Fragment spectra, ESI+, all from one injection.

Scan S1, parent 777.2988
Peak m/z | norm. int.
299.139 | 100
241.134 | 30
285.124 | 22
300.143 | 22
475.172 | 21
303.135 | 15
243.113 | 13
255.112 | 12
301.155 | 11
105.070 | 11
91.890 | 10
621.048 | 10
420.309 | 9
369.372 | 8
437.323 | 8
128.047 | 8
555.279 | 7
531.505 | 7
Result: Likely formula C39H44N4O13 ([M+H]+, ion C39H45N4O13+). Class: Tetrapyrroles and derivatives. It comes off at 228 s.

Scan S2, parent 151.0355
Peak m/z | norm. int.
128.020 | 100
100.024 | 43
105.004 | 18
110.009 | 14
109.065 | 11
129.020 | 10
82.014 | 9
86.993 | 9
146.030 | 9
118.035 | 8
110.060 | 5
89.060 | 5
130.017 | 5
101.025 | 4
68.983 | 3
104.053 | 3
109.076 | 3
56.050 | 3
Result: Reads as magnesium adduct ion (MgC5H7N2O2+). It comes off at 212 s.

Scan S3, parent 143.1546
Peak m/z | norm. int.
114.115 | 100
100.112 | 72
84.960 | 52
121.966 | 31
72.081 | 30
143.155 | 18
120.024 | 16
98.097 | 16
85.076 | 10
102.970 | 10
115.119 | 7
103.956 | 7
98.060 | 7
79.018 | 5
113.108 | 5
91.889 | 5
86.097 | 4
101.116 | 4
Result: Precursor loses C2H7N to 98.097. Likely formula C8H18N2 ([M+H]+, ion C8H19N2+). It comes off at 216 s.

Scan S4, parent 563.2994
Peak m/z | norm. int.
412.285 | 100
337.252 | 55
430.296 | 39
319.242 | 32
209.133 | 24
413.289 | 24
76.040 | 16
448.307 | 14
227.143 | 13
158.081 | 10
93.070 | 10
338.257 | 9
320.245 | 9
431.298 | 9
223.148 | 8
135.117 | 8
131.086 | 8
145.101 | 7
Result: Ion formula C26H47N2O9S+; adduct and structure open. It comes off at 216 s.

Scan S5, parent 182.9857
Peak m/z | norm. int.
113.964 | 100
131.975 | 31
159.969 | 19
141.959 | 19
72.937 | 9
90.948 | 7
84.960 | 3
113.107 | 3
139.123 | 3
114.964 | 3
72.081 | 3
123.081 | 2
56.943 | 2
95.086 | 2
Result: Reads as inorganic or metal-containing ion. It comes off at 229 s.

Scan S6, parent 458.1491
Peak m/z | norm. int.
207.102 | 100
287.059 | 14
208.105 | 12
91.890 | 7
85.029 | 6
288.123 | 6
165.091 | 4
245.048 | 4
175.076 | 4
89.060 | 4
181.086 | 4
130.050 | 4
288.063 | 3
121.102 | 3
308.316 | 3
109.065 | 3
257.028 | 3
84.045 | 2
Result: Likely formula C20H24O9S ([M+NH4]+, ion C20H28NO9S+). It comes off at 215 s.

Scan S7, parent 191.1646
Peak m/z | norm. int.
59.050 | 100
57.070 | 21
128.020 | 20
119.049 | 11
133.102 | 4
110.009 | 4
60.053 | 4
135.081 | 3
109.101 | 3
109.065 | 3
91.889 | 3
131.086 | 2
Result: Likely formula C10H22O3 ([M+H]+, ion C10H23O3+). Class: Organooxygen compounds. It comes off at 217 s.
Possible structures for C10H22O3 [M+H]+ (probability): 1-(1-butoxypropan-2-yloxy)propan-2-ol, CCCCOCC(C)OCC(C)O 0.27; 2-(2-butoxypropoxy)propan-1-ol, CCCCOC(C)COC(C)CO 0.05; 3-(3-butoxypropoxy)propan-1-ol, CCCCOCCCOCCCO (in silico) 0.03; 1-(2-butoxypropoxy)propan-2-ol, CCCCOC(C)COCC(C)O 0.03; none of these 0.62

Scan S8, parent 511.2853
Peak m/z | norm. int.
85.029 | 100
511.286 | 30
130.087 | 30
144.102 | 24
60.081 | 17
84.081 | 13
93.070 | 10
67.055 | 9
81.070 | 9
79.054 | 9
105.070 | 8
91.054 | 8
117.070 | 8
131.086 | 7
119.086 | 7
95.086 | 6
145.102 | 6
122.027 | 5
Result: Fragments with one fitting formula: 144.102 C7H14NO2+, 130.087 C6H12NO2+, 85.029 C4H5O2+. Possible markers: 85.029 (the acylcarnitine marker). Candidate ion formulas, none certain: C26H43N2O6S+, score 0.10. It comes off at 213 s.

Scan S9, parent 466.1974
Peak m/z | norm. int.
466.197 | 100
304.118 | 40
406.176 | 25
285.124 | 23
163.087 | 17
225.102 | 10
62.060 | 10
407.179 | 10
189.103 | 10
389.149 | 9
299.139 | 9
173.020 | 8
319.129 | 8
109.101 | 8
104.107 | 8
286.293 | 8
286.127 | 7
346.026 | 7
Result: Precursor loses C2H4O2 to 406.176. Likely formula C25H27N3O6 ([M+H]+, ion C25H28N3O6+). This scan alone may not settle the call. It comes off at 230 s.

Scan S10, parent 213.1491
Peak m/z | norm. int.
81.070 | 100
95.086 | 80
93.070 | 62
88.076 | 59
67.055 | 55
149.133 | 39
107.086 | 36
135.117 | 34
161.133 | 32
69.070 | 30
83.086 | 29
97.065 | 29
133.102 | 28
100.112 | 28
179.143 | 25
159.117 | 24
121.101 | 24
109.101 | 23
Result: Precursor loses 3 H2O to 159.117, CH2O2 + H2O to 149.133. Fragments with one fitting formula: 95.086 C7H11+, 93.070 C7H9+, 81.070 C6H9+. It comes off at 231 s.

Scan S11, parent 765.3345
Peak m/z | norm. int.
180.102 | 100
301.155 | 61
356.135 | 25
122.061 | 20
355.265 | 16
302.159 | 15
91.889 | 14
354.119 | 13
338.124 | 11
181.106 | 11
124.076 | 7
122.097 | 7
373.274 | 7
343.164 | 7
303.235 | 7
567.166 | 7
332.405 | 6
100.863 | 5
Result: Tentative composition C39H49N4O12+. Class: Tetrapyrroles and derivatives. It comes off at 232 s.
Possible structures for C39H48N4O12 [M+H]+ (probability): C=CC1=C(C)C(CC2=NC(=Cc3c(CCC(=O)O)c(C)c(CC4NC(=O)C(C)=C4CC)n3C3OC(C(=O)O)C(O)C(O)C3O)C(CCC(=O)O)=C2C)NC1=O (in silico) 0.06; C=CC1=C(C)C(=O)NC1CC1=NC(=Cc2c(CCC(=O)O)c(C)c(CC3NC(=O)C(CC)=C3C)n2C2OC(C(=O)O)C(O)C(O)C2O)C(CCC(=O)O)=C1C (in silico) 0.04; none of these 0.90

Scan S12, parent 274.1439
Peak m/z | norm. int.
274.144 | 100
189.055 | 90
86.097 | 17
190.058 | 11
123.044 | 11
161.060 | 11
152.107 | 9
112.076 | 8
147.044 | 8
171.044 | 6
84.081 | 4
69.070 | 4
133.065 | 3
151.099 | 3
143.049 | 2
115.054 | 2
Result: Tentatively O=C(C=CC=Cc1ccc(O)c(O)c1)N1CCCCC1 (C16H19NO3, [M+H]+). Class: Piperidines. It comes off at 218 s.
Possible structures for C16H19NO3 [M+H]+ (probability): O=C(C=CC=Cc1ccc(O)c(O)c1)N1CCCCC1 0.66; none of these 0.34

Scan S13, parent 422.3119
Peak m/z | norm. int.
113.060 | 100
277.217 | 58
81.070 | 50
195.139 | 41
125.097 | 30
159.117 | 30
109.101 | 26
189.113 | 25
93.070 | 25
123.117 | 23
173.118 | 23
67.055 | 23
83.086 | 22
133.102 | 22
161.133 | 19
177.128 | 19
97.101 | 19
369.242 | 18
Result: Probably MG 18:1;O3, C21H40O7, as [M+NH4]+. It comes off at 226 s.

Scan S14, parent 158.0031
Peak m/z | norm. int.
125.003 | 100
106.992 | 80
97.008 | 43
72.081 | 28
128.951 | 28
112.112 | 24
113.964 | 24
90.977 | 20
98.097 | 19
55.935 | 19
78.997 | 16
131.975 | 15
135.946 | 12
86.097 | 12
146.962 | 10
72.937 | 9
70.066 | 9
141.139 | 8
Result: No confident match or formula. It comes off at 211 s.

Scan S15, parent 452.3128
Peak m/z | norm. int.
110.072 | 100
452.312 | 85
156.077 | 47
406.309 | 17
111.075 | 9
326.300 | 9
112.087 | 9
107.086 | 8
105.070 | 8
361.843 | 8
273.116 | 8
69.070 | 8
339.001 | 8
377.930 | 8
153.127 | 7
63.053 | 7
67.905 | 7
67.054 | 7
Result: Precursor loses CH2O2 to 406.309. Likely formula C24H41N3O5 ([M+H]+, ion C24H42N3O5+). It comes off at 213 s.
Possible structures for C24H41N3O5 [M+H]+ (probability): O=C(O)CCCCCCCCCCCCCCCCC(=O)NC(Cc1cnc[nH]1)C(=O)O (in silico) 0.12; O=C(CCCCCCCC1OC1CCCCCCCCO)NC(Cc1cnc[nH]1)C(=O)O (in silico) 0.04; none of these 0.84

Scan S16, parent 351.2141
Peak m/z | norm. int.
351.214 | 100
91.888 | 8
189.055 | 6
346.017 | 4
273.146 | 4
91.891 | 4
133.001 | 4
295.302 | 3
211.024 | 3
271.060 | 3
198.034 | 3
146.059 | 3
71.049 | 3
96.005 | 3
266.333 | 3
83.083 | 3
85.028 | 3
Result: Ion formula C18H32NaO5+; adduct and structure open. This ion alone may not settle the call. It comes off at 225 s.

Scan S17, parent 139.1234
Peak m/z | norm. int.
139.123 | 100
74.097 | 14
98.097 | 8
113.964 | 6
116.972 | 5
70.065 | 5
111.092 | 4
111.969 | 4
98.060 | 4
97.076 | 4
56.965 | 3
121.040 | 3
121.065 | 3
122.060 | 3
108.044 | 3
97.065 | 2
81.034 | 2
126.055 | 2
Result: Precursor loses C2H4 to 111.092, C3H6 to 97.076. Tentative composition C8H15N2+. The call may need more than this one scan. It comes off at 230 s.

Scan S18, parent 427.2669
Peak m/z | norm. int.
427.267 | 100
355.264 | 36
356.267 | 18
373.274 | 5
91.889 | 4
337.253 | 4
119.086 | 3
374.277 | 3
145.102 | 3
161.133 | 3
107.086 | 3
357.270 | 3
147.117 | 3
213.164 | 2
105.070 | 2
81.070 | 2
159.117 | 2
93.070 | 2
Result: Ion formula C21H40NaO7+; adduct and structure open. This ion alone may not settle the call. It comes off at 226 s.

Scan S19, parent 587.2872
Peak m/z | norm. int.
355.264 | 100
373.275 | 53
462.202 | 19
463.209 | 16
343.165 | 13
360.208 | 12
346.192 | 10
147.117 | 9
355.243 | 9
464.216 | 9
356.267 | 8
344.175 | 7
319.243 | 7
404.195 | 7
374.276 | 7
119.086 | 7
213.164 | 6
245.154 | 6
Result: Ion formula C33H39N4O6+; adduct and structure open. This scan alone may not settle the call. It comes off at 230 s.

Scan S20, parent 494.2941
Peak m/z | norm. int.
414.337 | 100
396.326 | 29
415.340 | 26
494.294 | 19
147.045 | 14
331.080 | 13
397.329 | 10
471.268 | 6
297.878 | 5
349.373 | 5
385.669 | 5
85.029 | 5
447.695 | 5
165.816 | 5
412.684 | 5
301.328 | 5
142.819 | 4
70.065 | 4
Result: Precursor loses SO3 to 414.337. Likely formula C27H43NO5S ([M+H]+, ion C27H44NO5S+). It comes off at 211 s.

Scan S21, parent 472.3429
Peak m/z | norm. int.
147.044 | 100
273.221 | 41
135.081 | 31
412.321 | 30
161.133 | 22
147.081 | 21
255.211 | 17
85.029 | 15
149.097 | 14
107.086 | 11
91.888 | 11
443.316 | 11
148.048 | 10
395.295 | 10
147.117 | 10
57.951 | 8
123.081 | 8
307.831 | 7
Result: Tentative composition C29H46NO4+. It comes off at 215 s.

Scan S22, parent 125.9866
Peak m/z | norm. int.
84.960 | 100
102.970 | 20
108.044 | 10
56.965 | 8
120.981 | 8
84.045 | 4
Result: Reads as calcium adduct ion (CaC3H4NO2+). It comes off at 218 s.

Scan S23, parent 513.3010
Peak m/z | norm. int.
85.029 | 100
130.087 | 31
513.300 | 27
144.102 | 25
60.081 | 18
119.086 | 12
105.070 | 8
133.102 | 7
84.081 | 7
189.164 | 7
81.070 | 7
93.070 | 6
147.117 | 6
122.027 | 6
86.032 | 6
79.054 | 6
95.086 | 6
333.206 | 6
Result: Fragments with one fitting formula: 144.102 C7H14NO2+, 130.087 C6H12NO2+, 85.029 C4H5O2+. Possible markers: 85.029 (the acylcarnitine marker). Candidate ion formulas, none certain: C22H45N2O11+, score 0.10. It comes off at 223 s.

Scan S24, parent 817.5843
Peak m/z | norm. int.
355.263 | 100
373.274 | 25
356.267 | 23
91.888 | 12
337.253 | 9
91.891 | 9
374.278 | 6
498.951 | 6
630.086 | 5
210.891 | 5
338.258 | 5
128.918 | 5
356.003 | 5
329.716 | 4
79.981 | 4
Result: Ion formula C48H81O10+; adduct and structure open. This scan alone may not settle the call. It comes off at 227 s.

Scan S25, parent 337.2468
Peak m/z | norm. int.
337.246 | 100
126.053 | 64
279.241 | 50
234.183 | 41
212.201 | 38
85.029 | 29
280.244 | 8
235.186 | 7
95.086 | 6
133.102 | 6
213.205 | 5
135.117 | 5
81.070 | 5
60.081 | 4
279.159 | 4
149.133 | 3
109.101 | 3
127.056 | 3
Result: Tentatively 2-[3-(decanoylamino)propyl-dimethylazaniumyl]acetate, CCCCCCCCCC(=O)NCCC[N+](C)(C)CC(=O)[O-] (C17H34N2O3, [M+Na]+). This scan alone may not settle the call. It comes off at 223 s.
Possible structures for C17H34N2O3 [M+Na]+ (probability): 2-[3-(decanoylamino)propyl-dimethylazaniumyl]acetate, CCCCCCCCCC(=O)NCCC[N+](C)(C)CC(=O)[O-] 0.67; none of these 0.33

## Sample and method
Organism or sample type: Homo sapiens
Mass spectrometer: Q Exactive
Preparation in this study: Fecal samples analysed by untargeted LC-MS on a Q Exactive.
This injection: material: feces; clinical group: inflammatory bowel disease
Data set: IBD Stool Samples Metabolomics
Keywords: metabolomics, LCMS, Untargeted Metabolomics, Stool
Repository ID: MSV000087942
